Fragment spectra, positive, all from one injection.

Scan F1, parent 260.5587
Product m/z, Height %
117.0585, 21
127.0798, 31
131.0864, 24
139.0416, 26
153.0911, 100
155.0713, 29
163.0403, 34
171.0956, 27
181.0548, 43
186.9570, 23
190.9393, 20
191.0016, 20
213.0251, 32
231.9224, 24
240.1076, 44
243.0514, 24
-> No formula scored well. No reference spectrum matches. Retention time: 91 s.

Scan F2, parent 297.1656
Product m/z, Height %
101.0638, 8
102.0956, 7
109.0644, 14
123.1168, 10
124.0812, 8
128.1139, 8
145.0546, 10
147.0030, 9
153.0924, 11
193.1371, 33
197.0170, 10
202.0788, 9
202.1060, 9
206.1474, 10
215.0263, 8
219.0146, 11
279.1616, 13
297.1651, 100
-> Small ions: 123.1168 C9H15+. No formula scored well. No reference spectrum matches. Retention time: 145 s.

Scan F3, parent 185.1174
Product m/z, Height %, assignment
81.0694, 30, C6H9+
83.0487, 6, C5H7O+
84.0521, 6, 
85.0313, 8, 
93.0696, 21, C7H9+ loss of C3H8O3
95.0852, 13, C7H11+ loss of C3H6O3
97.0640, 12, C6H9O+ loss of C4H8O2
97.0995, 16, 
98.1051, 6, 
101.9500, 6, 
121.1010, 59, C9H13+ loss of CH2O2 + H2O
126.9646, 6, 
139.1111, 100, C9H15O+ loss of CH2O2
152.0644, 9, 
163.1191, 9, 
163.9655, 11, 
170.0595, 8, 
185.1161, 16, C10H17O3+ (precursor)
-> Ion C10H17O3+, likely [M+H]+ of C10H16O3; structure open. (p = 0.81). Retention time: 202 s.

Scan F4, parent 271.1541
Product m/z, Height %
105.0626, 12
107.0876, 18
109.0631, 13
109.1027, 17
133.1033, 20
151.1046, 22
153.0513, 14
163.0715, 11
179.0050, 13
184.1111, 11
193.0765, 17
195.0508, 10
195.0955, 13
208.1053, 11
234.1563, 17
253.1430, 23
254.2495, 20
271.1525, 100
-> Best ion formula, uncertain: C14H23O5+. This spectrum alone may not be enough to confirm it. Some main peaks are unassigned, so the spectrum may be mixed. Retention time: 206 s.

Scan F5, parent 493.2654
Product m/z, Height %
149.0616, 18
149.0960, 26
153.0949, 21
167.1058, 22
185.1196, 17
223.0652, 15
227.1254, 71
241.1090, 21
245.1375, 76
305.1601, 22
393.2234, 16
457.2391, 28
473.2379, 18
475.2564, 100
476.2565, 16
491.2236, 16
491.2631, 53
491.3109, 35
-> Mass differences fit H2O to 475.2564. No formula scored well. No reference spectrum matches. Retention time: 226 s.

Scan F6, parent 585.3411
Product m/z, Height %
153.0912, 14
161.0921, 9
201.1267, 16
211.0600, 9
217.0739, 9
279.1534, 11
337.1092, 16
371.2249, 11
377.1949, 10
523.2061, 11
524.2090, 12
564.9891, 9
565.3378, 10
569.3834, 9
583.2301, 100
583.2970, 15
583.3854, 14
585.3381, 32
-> Mass differences fit HF to 565.3378. Small ions: 161.0921 C6H13N2O3+. No formula scored well. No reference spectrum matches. Retention time: 269 s.

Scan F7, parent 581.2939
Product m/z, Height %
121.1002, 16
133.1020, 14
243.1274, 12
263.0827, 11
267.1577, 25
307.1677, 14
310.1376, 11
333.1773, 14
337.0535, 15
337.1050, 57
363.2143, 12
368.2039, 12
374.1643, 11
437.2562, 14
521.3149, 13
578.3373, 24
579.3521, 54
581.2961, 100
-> Small ions: 133.1020 C10H13+. No formula scored well. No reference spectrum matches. Retention time: 280 s.

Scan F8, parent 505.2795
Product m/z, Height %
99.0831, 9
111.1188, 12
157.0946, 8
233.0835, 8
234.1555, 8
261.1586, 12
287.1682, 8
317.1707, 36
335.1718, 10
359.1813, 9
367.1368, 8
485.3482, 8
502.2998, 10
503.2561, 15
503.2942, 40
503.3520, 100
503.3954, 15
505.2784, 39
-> No formula scored well. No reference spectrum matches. Retention time: 302 s.

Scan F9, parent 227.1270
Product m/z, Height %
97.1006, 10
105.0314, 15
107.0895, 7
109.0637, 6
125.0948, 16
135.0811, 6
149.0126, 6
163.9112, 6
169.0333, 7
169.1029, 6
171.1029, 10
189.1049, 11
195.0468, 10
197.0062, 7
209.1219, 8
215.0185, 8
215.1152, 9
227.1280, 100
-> Composition C12H19O4+; not identified further. Possibly formed in the source. Retention time: 324 s.

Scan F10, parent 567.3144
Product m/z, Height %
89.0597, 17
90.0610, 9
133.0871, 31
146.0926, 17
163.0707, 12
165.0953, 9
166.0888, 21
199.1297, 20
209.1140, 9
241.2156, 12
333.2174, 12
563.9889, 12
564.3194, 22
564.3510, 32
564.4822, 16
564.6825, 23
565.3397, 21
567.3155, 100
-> Small ions: 89.0597 C4H9O2+. Commonly read as 89.0597 (polyethylene glycol unit), though other structures fit. No formula scored well. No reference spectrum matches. Retention time: 363 s.

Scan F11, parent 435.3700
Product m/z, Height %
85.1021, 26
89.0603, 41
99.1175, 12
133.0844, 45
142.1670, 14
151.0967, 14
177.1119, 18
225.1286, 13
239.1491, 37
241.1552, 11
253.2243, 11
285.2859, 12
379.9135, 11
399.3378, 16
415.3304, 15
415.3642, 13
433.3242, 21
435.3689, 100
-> Mass differences fit HF to 415.3642. Small ions: 99.1175 C7H15+, 89.0603 C4H9O2+, 85.1021 C6H13+. Commonly read as 89.0603 (polyethylene glycol unit), though other structures fit. No formula scored well. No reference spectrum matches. Retention time: 435 s.

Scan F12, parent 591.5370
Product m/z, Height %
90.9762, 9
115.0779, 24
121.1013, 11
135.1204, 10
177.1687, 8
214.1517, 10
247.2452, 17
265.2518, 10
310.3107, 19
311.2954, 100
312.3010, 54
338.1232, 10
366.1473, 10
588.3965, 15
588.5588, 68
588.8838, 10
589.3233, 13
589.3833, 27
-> Small ions: 121.1013 C9H13+. No formula scored well. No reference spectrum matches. Retention time: 603 s.

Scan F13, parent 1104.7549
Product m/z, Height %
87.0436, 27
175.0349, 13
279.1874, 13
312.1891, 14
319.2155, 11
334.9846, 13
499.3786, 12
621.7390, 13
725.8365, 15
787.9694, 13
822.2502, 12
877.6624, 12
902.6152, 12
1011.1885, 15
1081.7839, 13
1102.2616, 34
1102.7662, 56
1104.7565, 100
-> Small ions: 87.0436 C4H7O2+. No formula scored well. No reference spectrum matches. Retention time: 659 s.

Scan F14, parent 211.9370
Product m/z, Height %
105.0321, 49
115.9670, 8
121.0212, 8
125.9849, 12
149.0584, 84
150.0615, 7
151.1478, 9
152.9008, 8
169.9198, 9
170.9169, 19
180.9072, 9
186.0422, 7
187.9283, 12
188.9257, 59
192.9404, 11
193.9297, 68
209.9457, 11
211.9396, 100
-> Reads as inorganic or metal-containing ion. (p = 0.65). Retention time: 672 s.

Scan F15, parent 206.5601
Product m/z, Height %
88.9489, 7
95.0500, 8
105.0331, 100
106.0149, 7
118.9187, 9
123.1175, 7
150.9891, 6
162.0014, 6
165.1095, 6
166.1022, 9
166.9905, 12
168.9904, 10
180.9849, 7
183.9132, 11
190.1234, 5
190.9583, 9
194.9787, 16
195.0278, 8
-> No formula scored well. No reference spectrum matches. Retention time: 695 s.

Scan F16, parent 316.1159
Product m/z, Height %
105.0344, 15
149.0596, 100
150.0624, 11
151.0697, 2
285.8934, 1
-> No formula scored well. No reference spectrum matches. Retention time: 770 s.

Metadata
MS platform: maXis
Sample: run type: blank
Data set: Danone fermentation study
